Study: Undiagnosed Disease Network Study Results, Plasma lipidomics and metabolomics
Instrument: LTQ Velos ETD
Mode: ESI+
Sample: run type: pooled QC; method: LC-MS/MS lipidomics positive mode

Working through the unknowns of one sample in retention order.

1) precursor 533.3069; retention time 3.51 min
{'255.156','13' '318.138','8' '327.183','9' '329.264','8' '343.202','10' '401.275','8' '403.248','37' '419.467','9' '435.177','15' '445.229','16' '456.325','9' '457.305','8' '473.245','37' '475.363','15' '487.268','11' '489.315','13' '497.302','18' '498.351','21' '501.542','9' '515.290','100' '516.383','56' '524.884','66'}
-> Ion formula probably C28H46NaO8+.

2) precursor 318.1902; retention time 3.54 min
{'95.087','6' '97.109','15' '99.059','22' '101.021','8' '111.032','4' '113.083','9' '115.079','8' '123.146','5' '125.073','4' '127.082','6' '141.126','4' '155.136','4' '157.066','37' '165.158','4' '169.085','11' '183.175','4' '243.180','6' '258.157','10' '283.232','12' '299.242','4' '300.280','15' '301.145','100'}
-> Ion formula C15H28NO6+; adduct and structure open. A better scan would help confirm this. Much of the strong signal is not assigned to this ion.

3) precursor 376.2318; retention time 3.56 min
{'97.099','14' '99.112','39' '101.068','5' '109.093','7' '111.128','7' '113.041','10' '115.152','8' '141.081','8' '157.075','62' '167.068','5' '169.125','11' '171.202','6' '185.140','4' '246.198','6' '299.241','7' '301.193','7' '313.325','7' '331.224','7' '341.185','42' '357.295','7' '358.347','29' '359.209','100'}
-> Ion formula probably C18H34NO7+. A better scan would help confirm this.

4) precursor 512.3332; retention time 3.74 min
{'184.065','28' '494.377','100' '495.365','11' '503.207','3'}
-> Ion formula C24H51NO8P+; adduct and structure open. A better scan would help confirm this. Much of the strong signal is not assigned to this ion.

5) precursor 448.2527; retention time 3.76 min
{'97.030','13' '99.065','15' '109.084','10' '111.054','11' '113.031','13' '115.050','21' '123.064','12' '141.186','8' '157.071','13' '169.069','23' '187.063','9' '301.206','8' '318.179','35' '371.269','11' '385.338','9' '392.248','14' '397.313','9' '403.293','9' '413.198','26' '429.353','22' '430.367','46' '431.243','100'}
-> Low-mass fragments fit 115.050 C4H7N2O2+.

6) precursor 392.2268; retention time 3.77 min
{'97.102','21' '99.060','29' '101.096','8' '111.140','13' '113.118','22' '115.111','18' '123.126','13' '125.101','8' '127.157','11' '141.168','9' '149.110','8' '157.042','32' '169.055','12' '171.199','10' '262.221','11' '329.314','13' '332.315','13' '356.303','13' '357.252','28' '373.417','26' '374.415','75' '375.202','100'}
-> Ion formula probably C18H34NO8+. A better scan would help confirm this. Much of the strong signal is not assigned to this ion.

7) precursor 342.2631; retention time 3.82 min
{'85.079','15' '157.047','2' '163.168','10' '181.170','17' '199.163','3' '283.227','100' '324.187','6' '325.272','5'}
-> Ion formula probably C19H36NO4+. A better scan would help confirm this.
Assigned peaks: 283.227 C17H31O3+

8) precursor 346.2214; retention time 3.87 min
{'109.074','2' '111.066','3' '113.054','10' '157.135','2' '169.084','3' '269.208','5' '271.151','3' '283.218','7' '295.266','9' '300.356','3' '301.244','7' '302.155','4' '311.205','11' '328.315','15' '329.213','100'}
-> Ion formula C17H32NO6+; adduct and structure open. A better scan would help confirm this. Much of the strong signal is not assigned to this ion.

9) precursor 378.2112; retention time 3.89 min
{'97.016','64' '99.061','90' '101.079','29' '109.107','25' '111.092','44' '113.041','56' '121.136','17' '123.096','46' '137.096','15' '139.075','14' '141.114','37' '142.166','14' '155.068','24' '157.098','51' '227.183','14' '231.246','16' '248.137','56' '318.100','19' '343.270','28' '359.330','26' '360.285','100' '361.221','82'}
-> Ion formula probably C17H32NO8+. A better scan would help confirm this. Much of the strong signal is not assigned to this ion.

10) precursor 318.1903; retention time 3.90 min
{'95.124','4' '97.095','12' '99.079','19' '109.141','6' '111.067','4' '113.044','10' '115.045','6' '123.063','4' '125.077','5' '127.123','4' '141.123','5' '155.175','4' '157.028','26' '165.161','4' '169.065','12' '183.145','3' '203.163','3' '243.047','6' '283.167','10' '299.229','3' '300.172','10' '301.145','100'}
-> Ion formula C15H28NO6+; adduct and structure open. A better scan would help confirm this. Much of the strong signal is not assigned to this ion.

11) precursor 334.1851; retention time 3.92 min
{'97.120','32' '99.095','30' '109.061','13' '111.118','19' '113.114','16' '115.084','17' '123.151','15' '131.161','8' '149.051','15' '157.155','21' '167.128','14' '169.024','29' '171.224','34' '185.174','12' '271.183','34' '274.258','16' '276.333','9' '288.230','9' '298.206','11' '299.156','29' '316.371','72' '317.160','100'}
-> Ion formula C15H28NO7+; adduct and structure open. A better scan would help confirm this.

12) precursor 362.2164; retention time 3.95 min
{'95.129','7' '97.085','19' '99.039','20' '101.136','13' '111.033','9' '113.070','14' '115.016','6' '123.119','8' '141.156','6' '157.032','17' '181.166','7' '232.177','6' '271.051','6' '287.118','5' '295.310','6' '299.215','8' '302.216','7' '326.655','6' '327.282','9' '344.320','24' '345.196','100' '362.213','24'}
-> Ion formula C17H32NO7+; adduct and structure open. A better scan would help confirm this. Much of the strong signal is not assigned to this ion.

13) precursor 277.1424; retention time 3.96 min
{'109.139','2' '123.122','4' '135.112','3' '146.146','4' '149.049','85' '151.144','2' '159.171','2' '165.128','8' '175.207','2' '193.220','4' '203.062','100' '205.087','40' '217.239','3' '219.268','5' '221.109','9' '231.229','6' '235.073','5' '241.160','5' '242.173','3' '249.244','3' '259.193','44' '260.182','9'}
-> Ion formula C16H21O4+; adduct and structure open. A better scan would help confirm this. Much of the strong signal is not assigned to this ion.

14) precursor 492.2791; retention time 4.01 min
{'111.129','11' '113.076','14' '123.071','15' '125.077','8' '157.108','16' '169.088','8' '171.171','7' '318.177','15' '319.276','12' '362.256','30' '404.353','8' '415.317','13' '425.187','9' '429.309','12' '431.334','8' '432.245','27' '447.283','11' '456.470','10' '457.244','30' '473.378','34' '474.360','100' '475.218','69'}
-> Ion formula C23H42NO10+; adduct and structure open. A better scan would help confirm this.

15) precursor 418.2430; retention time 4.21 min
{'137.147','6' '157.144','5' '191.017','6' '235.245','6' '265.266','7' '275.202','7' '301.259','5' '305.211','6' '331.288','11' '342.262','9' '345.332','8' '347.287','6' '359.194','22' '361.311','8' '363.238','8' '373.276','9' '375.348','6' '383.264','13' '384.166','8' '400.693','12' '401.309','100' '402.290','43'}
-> Ion formula probably C20H36NO8+. A better scan would help confirm this. Much of the strong signal is not assigned to this ion.

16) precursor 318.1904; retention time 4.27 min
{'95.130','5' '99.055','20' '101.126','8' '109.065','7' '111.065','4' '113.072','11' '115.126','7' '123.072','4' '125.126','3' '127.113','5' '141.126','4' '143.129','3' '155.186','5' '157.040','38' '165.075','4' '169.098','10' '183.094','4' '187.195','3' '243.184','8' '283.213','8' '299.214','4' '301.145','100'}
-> Ion formula C15H28NO6+; adduct and structure open. A better scan would help confirm this. Much of the strong signal is not assigned to this ion.

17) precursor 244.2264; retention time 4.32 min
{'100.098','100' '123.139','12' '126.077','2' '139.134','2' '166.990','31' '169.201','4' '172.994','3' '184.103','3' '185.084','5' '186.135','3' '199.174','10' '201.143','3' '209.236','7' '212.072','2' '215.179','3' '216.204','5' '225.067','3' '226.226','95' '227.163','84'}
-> Ion formula probably C14H30NO2+. A better scan would help confirm this. Much of the strong signal is not assigned to this ion.

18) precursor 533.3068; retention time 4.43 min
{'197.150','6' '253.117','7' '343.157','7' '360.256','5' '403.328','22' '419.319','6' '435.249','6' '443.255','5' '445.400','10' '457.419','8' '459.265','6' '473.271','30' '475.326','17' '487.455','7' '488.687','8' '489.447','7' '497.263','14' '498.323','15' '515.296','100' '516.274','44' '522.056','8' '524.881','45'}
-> Ion formula probably C28H46NaO8+.

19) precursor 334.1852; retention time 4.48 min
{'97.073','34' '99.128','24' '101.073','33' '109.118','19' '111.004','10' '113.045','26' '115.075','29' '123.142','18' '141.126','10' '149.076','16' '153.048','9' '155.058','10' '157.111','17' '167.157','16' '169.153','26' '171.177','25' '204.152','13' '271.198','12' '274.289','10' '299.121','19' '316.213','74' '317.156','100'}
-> Ion formula C15H28NO7+; adduct and structure open. A better scan would help confirm this.

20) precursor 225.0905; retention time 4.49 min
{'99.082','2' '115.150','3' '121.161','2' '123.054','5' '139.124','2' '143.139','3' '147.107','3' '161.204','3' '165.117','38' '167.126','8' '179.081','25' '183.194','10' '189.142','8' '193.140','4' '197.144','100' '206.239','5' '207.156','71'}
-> Ion formula C15H13O2+; adduct and structure open. A better scan would help confirm this. Much of the strong signal is not assigned to this ion.

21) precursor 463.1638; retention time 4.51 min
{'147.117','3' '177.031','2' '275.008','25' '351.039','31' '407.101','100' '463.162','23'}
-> Candidate ion formulas, none certain: C20H33O8P2+ (score 0.21, explains 100%). Mass differences fit C4H8 to 407.101.

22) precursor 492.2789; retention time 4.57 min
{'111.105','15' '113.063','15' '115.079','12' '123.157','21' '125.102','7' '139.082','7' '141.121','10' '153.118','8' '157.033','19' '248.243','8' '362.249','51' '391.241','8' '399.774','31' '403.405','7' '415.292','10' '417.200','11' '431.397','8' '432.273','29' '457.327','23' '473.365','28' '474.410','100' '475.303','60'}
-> Ion formula C23H42NO10+; adduct and structure open. A better scan would help confirm this.
